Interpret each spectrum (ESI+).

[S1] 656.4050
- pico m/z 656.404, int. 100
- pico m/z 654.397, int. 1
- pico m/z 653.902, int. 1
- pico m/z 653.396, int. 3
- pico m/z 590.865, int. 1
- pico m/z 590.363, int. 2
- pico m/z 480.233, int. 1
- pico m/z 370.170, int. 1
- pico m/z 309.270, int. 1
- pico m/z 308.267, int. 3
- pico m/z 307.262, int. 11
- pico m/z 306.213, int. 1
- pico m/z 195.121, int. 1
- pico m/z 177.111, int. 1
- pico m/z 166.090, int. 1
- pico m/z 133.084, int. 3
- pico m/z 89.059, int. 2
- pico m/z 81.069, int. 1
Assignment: By mass alone: 89.059 C4H9O2+, 81.069 C6H9+. It comes off at 6.8 min.

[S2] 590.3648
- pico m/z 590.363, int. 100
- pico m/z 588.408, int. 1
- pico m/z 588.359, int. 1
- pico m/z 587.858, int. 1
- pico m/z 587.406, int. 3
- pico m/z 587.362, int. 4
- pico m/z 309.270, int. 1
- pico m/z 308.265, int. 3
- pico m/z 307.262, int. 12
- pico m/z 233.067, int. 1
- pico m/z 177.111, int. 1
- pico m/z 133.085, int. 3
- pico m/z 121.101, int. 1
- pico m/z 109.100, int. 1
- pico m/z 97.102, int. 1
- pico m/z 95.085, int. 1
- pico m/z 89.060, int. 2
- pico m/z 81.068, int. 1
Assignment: By mass alone: 95.085 C7H11+, 89.060 C4H9O2+. It comes off at 6.8 min.

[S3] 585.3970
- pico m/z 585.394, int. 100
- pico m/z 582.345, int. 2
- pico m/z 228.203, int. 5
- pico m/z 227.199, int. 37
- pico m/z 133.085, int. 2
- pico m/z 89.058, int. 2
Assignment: Ion formula probably C30H58NaO9+. The call may need more than this one scan. It comes off at 6.9 min.
Ranked candidates for C30H58O9 [M+Na]+: CCCCCCCCCCCCCCCCCC(=O)OCCOCCOCCOCCOCCOCC(=O)O (41%); something else (59%)
Peaks: 585.394 = C30H58NaO9+ (precursor); 227.199 = C14H27O2+; 133.085 = C6H13O3+; 89.058 = C4H9O2+

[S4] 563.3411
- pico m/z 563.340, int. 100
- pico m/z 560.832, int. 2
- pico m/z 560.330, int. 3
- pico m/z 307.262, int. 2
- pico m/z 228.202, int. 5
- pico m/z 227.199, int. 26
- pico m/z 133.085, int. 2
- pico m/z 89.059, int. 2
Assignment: By mass alone: 133.085 C6H13O3+, 89.059 C4H9O2+. It comes off at 6.9 min.

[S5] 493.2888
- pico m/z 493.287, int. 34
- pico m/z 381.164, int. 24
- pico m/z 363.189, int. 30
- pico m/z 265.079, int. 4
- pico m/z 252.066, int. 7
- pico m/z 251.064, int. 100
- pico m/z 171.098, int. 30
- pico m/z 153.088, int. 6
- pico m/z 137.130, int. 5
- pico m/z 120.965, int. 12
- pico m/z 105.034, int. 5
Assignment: C22H47NaO8P+; most likely C22H47O8P as [M+Na]+. No structure assigned. It comes off at 7.1 min.
Peaks: 493.287 = C22H47NaO8P+ (precursor); 363.189 = C15H33NaO6P+; 265.079 = C8H19NaO6P+; 251.064 = C7H17NaO6P+; 171.098 = C7H16NaO3+; 153.088 = C7H14NaO2+; 105.034 = C7H5O+

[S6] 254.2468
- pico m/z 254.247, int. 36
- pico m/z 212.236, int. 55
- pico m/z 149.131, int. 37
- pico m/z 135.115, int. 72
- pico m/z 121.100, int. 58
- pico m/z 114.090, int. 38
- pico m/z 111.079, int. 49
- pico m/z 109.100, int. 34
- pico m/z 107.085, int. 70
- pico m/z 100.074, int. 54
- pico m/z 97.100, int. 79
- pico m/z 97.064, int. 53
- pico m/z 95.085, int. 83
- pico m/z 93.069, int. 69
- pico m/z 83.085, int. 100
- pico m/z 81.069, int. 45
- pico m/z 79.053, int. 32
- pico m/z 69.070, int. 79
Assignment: C16H32NO+; most likely C16H31NO as [M+H]+. No structure assigned. It comes off at 7.3 min.
Peaks: 254.247 = C16H32NO+ (precursor); 212.236 = C14H30N+ (C2H2O lost); 135.115 = C10H15+; 121.100 = C9H13+; 114.090 = C6H12NO+; 111.079 = C7H11O+; 109.100 = C8H13+; 107.085 = C8H11+; 100.074 = C5H10NO+; 97.100 = C7H13+; 97.064 = C6H9O+; 95.085 = C7H11+; 93.069 = C7H9+; 83.085 = C6H11+; 81.069 = C6H9+; 79.053 = C6H7+; 69.070 = C5H9+

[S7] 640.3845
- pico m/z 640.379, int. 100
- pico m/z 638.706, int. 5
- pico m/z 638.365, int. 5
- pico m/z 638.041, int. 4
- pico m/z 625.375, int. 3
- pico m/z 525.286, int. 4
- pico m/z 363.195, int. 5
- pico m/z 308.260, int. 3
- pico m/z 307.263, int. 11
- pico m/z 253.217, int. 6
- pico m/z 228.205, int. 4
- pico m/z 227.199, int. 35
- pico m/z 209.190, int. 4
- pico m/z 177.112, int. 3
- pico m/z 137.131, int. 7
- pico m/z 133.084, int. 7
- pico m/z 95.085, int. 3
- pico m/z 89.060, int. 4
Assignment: By mass alone: 137.131 C10H17+, 95.085 C7H11+, 89.060 C4H9O2+. It comes off at 7.5 min.

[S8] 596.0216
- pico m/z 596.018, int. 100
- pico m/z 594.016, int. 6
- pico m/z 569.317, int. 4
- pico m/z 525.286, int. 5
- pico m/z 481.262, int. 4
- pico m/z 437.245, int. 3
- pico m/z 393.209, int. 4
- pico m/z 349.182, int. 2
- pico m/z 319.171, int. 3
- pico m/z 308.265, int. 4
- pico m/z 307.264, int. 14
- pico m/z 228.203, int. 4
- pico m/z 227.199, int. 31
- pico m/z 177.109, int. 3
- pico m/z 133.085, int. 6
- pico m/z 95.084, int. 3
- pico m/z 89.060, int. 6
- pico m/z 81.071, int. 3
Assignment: By mass alone: 133.085 C6H13O3+, 89.060 C4H9O2+. It comes off at 7.5 min.

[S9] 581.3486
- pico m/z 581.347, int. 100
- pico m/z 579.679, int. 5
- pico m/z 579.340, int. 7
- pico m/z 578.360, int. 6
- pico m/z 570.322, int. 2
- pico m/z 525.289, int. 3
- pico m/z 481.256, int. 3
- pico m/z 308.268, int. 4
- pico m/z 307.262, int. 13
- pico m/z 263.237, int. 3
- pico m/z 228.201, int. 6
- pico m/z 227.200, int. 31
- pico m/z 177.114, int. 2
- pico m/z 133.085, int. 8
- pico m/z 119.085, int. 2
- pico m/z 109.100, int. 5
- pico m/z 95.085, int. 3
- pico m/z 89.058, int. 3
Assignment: By mass alone: 133.085 C6H13O3+, 119.085 C9H11+, 109.100 C8H13+, 95.085 C7H11+. It comes off at 7.5 min.

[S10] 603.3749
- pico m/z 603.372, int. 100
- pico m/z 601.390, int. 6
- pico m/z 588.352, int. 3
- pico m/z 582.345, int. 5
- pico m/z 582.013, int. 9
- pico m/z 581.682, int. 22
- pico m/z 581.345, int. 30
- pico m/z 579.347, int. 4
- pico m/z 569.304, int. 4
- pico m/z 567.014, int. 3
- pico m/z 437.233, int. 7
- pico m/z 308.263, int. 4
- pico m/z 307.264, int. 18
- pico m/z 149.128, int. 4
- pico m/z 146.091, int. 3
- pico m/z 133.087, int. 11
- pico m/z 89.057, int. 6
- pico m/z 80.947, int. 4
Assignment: By mass alone: 149.128 C6H17N2O2+, 146.091 C5H12N3O2+. It comes off at 7.5 min.

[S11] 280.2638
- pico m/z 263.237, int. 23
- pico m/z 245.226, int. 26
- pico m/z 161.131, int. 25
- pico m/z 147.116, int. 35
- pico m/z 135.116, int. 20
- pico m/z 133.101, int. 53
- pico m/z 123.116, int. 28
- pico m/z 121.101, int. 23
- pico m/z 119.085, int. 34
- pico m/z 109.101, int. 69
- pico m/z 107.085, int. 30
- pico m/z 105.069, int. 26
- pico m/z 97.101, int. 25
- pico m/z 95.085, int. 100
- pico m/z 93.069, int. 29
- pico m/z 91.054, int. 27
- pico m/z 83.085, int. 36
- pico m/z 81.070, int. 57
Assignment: A weak lead: FA 18:2 amide, C18H33NO, [M+H]+. It comes off at 7.5 min.
Peaks: 147.116 = C11H15+; 135.116 = C10H15+; 133.101 = C10H13+; 123.116 = C9H15+; 121.101 = C9H13+; 119.085 = C9H11+; 109.101 = C8H13+; 107.085 = C8H11+; 105.069 = C8H9+; 97.101 = C7H13+; 95.085 = C7H11+; 93.069 = C7H9+; 91.054 = C7H7+; 83.085 = C6H11+; 81.070 = C6H9+

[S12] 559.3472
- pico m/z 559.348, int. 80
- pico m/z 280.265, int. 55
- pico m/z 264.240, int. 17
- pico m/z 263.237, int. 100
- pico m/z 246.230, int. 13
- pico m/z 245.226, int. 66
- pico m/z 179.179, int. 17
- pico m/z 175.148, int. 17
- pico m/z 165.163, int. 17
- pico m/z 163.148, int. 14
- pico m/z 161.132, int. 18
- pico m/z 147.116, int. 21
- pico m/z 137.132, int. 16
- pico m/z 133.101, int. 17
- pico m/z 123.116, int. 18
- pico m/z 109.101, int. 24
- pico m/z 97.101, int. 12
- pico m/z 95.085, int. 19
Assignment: By mass alone: 165.163 C12H21+, 161.132 C12H17+, 147.116 C11H15+, 133.101 C10H13+, 123.116 C9H15+, 109.101 C8H13+, 97.101 C7H13+, 95.085 C7H11+. It comes off at 7.6 min.

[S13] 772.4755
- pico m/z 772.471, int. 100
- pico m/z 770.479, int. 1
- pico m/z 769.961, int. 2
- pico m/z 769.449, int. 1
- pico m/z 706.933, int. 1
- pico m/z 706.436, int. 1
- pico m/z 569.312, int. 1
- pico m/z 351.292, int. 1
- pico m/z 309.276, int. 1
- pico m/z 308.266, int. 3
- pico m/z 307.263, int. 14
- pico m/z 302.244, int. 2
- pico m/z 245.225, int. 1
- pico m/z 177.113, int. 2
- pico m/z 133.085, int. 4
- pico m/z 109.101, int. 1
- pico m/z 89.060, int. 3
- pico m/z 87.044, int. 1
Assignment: By mass alone: 133.085 C6H13O3+, 109.101 C8H13+, 87.044 C4H7O2+. It comes off at 7.6 min.

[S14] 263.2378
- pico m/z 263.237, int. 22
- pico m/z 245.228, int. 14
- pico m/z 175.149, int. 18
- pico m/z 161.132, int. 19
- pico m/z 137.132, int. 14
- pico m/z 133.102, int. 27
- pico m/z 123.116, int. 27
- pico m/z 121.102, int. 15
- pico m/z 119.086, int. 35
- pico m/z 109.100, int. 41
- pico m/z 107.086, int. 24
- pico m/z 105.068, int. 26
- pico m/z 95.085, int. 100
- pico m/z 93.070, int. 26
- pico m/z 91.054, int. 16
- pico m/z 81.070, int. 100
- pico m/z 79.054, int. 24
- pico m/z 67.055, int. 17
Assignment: Composition C18H31O+; not identified further. Likely class: Fatty Acyls. It comes off at 7.6 min.
Peaks: 263.237 = C18H31O+ (precursor); 161.132 = C12H17+; 137.132 = C10H17+; 123.116 = C9H15+; 119.086 = C9H11+; 109.100 = C8H13+; 107.086 = C8H11+; 95.085 = C7H11+; 91.054 = C7H7+; 81.070 = C6H9+; 79.054 = C6H7+; 67.055 = C5H7+

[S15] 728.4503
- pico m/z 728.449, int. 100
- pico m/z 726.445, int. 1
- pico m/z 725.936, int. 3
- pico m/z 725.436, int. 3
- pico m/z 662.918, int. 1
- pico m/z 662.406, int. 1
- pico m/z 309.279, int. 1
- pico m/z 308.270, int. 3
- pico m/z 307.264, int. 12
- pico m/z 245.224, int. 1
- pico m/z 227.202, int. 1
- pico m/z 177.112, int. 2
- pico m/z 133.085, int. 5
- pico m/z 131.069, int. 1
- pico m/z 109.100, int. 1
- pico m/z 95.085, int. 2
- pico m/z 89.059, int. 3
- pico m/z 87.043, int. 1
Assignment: By mass alone: 133.085 C6H13O3+, 95.085 C7H11+, 89.059 C4H9O2+. It comes off at 7.6 min.

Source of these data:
Source given for the study: Marine Sediment
Acquired on: impact
This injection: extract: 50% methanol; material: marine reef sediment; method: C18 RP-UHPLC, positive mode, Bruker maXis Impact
Project: SEED Sediment Samples Dec 2018
MassIVE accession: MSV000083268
